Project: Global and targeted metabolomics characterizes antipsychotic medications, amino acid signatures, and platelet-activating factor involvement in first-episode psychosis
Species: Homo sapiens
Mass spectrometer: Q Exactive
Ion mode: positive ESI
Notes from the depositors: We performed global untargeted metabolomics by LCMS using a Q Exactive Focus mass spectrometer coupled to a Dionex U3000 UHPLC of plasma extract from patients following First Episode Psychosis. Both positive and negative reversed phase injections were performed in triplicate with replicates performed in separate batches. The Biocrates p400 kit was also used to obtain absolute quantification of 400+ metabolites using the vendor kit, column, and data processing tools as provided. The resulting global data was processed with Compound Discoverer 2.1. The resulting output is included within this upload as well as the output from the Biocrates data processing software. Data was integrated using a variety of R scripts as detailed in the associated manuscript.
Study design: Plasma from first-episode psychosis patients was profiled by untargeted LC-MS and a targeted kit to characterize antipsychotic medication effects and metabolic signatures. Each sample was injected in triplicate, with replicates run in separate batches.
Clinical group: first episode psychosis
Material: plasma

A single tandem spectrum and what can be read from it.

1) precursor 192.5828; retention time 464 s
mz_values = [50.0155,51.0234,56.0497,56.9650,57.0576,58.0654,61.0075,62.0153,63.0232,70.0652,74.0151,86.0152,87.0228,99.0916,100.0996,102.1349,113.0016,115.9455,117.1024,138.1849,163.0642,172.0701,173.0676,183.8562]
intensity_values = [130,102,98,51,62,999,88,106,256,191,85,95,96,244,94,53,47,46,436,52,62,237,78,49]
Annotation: No confident formula. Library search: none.
